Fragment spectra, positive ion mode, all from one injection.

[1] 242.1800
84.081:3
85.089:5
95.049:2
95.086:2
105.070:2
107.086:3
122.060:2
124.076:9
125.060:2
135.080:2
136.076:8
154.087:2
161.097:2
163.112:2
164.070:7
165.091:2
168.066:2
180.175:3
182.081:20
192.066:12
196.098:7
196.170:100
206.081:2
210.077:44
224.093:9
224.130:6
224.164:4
No confident match or formula. Observed at 3.8 min.

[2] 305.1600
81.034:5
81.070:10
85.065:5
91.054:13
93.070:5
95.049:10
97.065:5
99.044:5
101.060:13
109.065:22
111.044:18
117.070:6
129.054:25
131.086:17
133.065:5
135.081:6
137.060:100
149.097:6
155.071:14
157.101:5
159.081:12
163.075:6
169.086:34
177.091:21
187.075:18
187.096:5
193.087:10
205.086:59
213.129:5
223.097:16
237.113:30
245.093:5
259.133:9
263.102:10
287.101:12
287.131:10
Best ion formula, uncertain: C14H25O7+. Another ion of the same compound would help confirm this. Confidence 0.78. Observed at 4.1 min.
Assigned peaks: 237.113 = C13H17O4+ (loss of CH8O3); 223.097 = C12H15O4+ (loss of C2H10O3); 205.086 = C12H13O3+; 193.087 = C11H13O3+; 187.096 = C9H15O4+; 187.075 = C12H11O2+; 177.091 = C11H13O2+; 169.086 = C9H13O3+; 163.075 = C10H11O2+; 159.081 = C11H11O+; 157.101 = C12H13+; 155.071 = C8H11O3+; 149.097 = C10H13O+; 137.060 = C8H9O2+; 135.081 = C9H11O+; 133.065 = C9H9O+; 131.086 = C10H11+; 129.054 = C6H9O3+; 117.070 = C9H9+; 111.044 = C6H7O2+; 109.065 = C7H9O+; 101.060 = C5H9O2+; 99.044 = C5H7O2+; 97.065 = C6H9O+; 95.049 = C6H7O+; 93.070 = C7H9+; 91.054 = C7H7+; 85.065 = C5H9O+; 81.070 = C6H9+; 81.034 = C5H5O+

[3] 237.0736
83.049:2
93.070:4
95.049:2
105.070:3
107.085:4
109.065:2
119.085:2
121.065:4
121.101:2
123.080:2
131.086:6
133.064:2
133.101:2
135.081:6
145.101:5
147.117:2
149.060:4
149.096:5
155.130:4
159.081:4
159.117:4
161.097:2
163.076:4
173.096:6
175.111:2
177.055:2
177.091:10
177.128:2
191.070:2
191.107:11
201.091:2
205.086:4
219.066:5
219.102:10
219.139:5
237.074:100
The ion is C10H14NaO5+. Another ion of the same compound would help confirm this. Observed at 4.3 min.

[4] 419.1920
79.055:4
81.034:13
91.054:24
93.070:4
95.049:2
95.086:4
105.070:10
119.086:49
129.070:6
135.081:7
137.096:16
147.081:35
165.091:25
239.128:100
C19H31O10+; most likely C19H30O10 as [M+H]+. No structure assigned. Confidence 0.74. Observed at 4.5 min.
Assigned peaks: 239.128 = C13H19O4+; 165.091 = C10H13O2+; 147.081 = C10H11O+; 137.096 = C9H13O+; 135.081 = C9H11O+; 129.070 = C10H9+; 119.086 = C9H11+; 105.070 = C8H9+; 91.054 = C7H7+; 81.034 = C5H5O+

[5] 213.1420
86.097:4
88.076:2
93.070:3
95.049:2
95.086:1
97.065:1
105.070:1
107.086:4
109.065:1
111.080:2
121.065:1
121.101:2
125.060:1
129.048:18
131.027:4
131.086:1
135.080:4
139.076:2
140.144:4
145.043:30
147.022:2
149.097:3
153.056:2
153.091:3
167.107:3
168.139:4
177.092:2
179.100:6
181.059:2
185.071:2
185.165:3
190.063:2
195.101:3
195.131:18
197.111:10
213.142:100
Precursor loses H2O to 195.131. Small ions: 140.144 C9H18N+, 121.101 C9H13+, 107.086 C8H11+, 93.070 C7H9+, 86.097 C5H12N+. Observed at 4.8 min.

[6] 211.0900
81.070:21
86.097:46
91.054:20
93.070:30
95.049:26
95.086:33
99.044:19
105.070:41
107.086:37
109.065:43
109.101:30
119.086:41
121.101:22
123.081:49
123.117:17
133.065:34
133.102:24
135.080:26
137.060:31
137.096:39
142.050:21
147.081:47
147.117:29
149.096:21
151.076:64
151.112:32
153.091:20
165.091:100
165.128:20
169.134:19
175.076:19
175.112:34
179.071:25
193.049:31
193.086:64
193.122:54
Small ions: 151.112 C10H15O+, 149.096 C10H13O+, 147.117 C11H15+, 137.096 C9H13O+, 135.080 C9H11O+, 133.102 C10H13+, 123.117 C9H15+, 123.081 C8H11O+, 121.101 C9H13+, 119.086 C9H11+, 109.101 C8H13+, 109.065 C7H9O+, 107.086 C8H11+, 105.070 C8H9+, 95.086 C7H11+, 95.049 C6H7O+, 93.070 C7H9+, 91.054 C7H7+, 86.097 C5H12N+, 81.070 C6H9+. Observed at 4.9 min.

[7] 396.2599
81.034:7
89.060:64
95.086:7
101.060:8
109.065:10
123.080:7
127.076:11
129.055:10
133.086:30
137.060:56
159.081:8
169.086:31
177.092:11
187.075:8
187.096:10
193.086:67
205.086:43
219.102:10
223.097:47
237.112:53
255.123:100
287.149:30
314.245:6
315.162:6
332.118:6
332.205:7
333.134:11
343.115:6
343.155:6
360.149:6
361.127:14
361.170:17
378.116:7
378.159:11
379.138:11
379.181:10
Ranked ion formulas (unconfirmed): C18H38NO8+, score 0.22. Small ions: 169.086 C9H13O3+, 137.060 C8H9O2+, 133.086 C6H13O3+, 129.055 C6H9O3+, 127.076 C7H11O2+, 123.080 C8H11O+, 109.065 C7H9O+, 101.060 C5H9O2+, 95.086 C7H11+, 89.060 C4H9O2+, 81.034 C5H5O+. Observed at 5.1 min.

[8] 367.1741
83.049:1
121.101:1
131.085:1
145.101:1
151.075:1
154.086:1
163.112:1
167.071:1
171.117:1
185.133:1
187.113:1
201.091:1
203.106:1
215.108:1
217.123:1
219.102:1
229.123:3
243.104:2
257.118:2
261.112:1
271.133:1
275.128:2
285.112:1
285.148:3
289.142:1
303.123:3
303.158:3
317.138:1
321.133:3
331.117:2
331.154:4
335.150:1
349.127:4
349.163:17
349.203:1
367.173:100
Ranked ion formulas (unconfirmed): C18H24N4NaO3+, score 0.09. Precursor loses H2O to 349.163, 2 H2O to 331.154, C2H6O to 321.133, CH2O2 + H2O to 303.158. Small ions: 171.117 C13H15+, 167.071 C9H11O3+, 163.112 C11H15O+, 145.101 C11H13+, 131.085 C10H11+, 121.101 C9H13+, 83.049 C5H7O+. Observed at 5.2 min.

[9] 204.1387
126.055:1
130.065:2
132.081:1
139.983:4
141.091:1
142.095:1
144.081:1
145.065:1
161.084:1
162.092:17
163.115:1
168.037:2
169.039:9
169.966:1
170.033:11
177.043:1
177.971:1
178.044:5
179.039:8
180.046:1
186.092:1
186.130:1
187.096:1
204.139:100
Best ion formula, uncertain: C13H18NO+. Observed at 5.2 min.

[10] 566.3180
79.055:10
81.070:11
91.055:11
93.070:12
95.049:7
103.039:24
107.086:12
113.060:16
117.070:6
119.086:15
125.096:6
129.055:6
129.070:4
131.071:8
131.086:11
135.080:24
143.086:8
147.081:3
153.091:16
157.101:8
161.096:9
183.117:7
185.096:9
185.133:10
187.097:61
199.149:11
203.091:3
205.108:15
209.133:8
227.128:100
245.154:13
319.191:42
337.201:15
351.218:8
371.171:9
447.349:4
Small ions: 157.101 C12H13+, 143.086 C11H11+, 135.080 C9H11O+, 131.086 C10H11+, 131.071 C6H11O3+, 129.055 C6H9O3+, 119.086 C9H11+, 117.070 C9H9+, 113.060 C6H9O2+, 107.086 C8H11+, 103.039 C4H7O3+, 95.049 C6H7O+, 93.070 C7H9+, 91.055 C7H7+, 81.070 C6H9+, 79.055 C6H7+. Observed at 5.8 min.

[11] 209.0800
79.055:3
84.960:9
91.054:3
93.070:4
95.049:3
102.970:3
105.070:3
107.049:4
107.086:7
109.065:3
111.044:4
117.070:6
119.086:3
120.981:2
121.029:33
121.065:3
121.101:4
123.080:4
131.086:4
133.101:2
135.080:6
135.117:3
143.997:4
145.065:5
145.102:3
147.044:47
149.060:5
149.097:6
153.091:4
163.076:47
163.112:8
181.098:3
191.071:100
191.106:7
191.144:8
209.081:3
Best ion formula, uncertain: C11H13O4+. This scan alone may not settle the call. Confidence 0.58. Observed at 5.8 min.
Assigned peaks: 209.081 = C11H13O4+ (precursor); 191.071 = C11H11O3+ (loss of H2O); 163.076 = C10H11O2+ (loss of CH2O2); 149.060 = C9H9O2+ (loss of C2H4O2); 147.044 = C9H7O2+ (loss of C2H6O2); 145.065 = C10H9O+ (loss of CH2O2 + H2O); 135.080 = C9H11O+ (loss of C2H2O3); 131.086 = C10H11+ (loss of CH2O4); 121.101 = C9H13+ (loss of C2O4); 121.029 = C7H5O2+ (loss of C4H8O2); 117.070 = C9H9+ (loss of C2H4O4); 107.086 = C8H11+

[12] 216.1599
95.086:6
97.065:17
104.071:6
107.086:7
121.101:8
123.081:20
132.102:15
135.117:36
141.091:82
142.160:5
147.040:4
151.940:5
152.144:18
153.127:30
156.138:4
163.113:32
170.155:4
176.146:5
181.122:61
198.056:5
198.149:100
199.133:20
C11H22NO3+; most likely C11H21NO3 as [M+H]+. No structure assigned. Class: Carboxylic acids and derivatives. This scan alone may not settle the call. Confidence 0.90. Observed at 5.8 min.
Assigned peaks: 199.133 = C11H19O3+ (loss of NH3); 198.149 = C11H20NO2+ (loss of H2O); 181.122 = C11H17O2+ (loss of H2O + NH3); 163.113 = C11H15O+ (loss of 2 H2O + NH3); 153.127 = C10H17O+ (loss of CH5NO2); 152.144 = C10H18N+ (loss of CH2O2 + H2O); 142.160 = C9H20N+ (loss of C2H2O3); 141.091 = C8H13O2+ (loss of C3H9NO); 135.117 = C10H15+ (loss of CH7NO3); 132.102 = C6H14NO2+ (loss of C5H8O); 123.081 = C8H11O+ (loss of C3H11NO2); 121.101 = C9H13+ (loss of C2H9NO3); 107.086 = C8H11+; 104.071 = C4H10NO2+; 97.065 = C6H9O+; 95.086 = C7H11+

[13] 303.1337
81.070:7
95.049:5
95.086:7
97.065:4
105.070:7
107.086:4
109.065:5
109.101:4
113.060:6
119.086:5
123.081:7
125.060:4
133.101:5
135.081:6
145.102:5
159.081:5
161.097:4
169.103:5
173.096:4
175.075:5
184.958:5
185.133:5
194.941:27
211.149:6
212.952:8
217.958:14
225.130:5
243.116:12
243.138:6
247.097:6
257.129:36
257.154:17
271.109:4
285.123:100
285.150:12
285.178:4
C16H19N2O4+; most likely C16H18N2O4 as [M+H]+. No structure assigned. Confidence 0.82. Observed at 5.9 min.
Assigned peaks: 285.123 = C16H17N2O3+ (loss of H2O); 271.109 = C15H15N2O3+ (loss of CH4O); 257.129 = C15H17N2O2+ (loss of CH2O2); 247.097 = C14H15O4+ (loss of C2H4N2); 185.133 = C14H17+; 175.075 = C11H11O2+; 173.096 = C12H13O+; 161.097 = C11H13O+; 159.081 = C11H11O+; 145.102 = C11H13+; 135.081 = C9H11O+; 133.101 = C10H13+; 123.081 = C8H11O+; 119.086 = C9H11+; 113.060 = C6H9O2+; 109.101 = C8H13+; 109.065 = C7H9O+; 107.086 = C8H11+; 105.070 = C8H9+; 97.065 = C6H9O+; 95.086 = C7H11+; 95.049 = C6H7O+; 81.070 = C6H9+

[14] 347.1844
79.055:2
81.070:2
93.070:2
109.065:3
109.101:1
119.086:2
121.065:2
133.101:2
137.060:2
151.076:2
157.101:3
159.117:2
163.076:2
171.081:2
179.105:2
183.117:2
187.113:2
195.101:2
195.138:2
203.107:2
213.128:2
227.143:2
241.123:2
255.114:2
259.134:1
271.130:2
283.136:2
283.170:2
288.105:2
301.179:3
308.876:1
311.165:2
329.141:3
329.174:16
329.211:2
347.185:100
Best ion formula, uncertain: C20H27O5+. Confidence 0.87. Observed at 6.1 min.
Assigned peaks: 347.185 = C20H27O5+ (precursor); 329.174 = C20H25O4+ (loss of H2O); 311.165 = C20H23O3+ (loss of 2 H2O); 283.170 = C19H23O2+ (loss of CH2O2 + H2O); 259.134 = C16H19O3+ (loss of C4H8O2); 241.123 = C16H17O2+; 227.143 = C16H19O+; 213.128 = C15H17O+; 203.107 = C13H15O2+; 195.138 = C12H19O2+; 195.101 = C11H15O3+; 187.113 = C13H15O+; 183.117 = C14H15+; 171.081 = C12H11O+; 163.076 = C10H11O2+; 159.117 = C12H15+; 157.101 = C12H13+; 151.076 = C9H11O2+; 137.060 = C8H9O2+; 133.101 = C10H13+; 121.065 = C8H9O+; 119.086 = C9H11+; 109.101 = C8H13+; 109.065 = C7H9O+; 93.070 = C7H9+; 81.070 = C6H9+; 79.055 = C6H7+

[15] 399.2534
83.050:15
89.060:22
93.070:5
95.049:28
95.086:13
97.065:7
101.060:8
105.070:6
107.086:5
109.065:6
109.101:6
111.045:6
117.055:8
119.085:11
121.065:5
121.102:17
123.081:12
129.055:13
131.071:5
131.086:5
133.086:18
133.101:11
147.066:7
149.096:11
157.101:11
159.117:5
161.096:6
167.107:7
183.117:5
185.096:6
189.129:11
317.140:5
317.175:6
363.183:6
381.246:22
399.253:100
C25H35O4+; most likely C25H34O4 as [M+H]+. No structure assigned. Confidence 0.84. Observed at 6.2 min.
Candidates for C25H34O4 [M+H]+, with the chance of each: CC(=CC=CC(C)CCC=C(C)CC1OC(=O)C(C)=C1O)CCCc1ccoc1 (0.14); other (0.86)
Assigned peaks: 399.253 = C25H35O4+ (precursor); 317.175 = C19H25O4+ (loss of C6H10); 189.129 = C13H17O+; 185.096 = C13H13O+; 183.117 = C14H15+; 167.107 = C10H15O2+; 161.096 = C11H13O+; 159.117 = C12H15+; 157.101 = C12H13+; 149.096 = C10H13O+; 147.066 = C6H11O4+; 133.101 = C10H13+; 131.086 = C10H11+; 131.071 = C6H11O3+; 129.055 = C6H9O3+; 123.081 = C8H11O+; 121.102 = C9H13+; 121.065 = C8H9O+; 119.085 = C9H11+; 117.055 = C5H9O3+; 111.045 = C6H7O2+; 109.101 = C8H13+; 109.065 = C7H9O+; 107.086 = C8H11+; 105.070 = C8H9+; 101.060 = C5H9O2+; 97.065 = C6H9O+; 95.086 = C7H11+; 95.049 = C6H7O+; 93.070 = C7H9+; 83.050 = C5H7O+

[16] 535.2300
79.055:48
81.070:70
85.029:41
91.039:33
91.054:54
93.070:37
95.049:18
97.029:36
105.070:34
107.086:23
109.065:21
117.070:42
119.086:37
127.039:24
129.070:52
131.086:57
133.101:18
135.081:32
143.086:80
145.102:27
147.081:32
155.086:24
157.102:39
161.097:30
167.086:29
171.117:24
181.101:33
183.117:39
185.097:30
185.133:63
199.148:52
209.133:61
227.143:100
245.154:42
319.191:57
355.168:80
Ranked ion formulas (unconfirmed): C24H40O11P+, score 0.30; C29H36NaO8+, score 0.14; C26H35N2O10+, score 0.10. Precursor loses C6H12O6 to 355.168. Small ions: 171.117 C13H15+, 157.102 C12H13+, 155.086 C12H11+, 145.102 C11H13+, 143.086 C11H11+, 135.081 C9H11O+, 133.101 C10H13+, 131.086 C10H11+, 129.070 C10H9+, 127.039 C6H7O3+, 119.086 C9H11+, 117.070 C9H9+, 109.065 C7H9O+, 107.086 C8H11+, 105.070 C8H9+, 97.029 C5H5O2+, 95.049 C6H7O+, 93.070 C7H9+, 91.054 C7H7+, 91.039 C3H7O3+, 85.029 C4H5O2+, 81.070 C6H9+, 79.055 C6H7+. Observed at 6.7 min.

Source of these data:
Organism: Pseudo-nitzschia delicatissima
Instrument: Q-Exactive
Study design: Untargeted metabolomics of dissolved organic matter from cultures of five Pseudo-nitzschia species and from coastal seawater samples. Cultures were sampled as filtered (DOM) or unfiltered material, alongside culture medium and procedure blanks.
Run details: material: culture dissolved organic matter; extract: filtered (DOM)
Title: Pseudonitzschia Metabolomes
MassIVE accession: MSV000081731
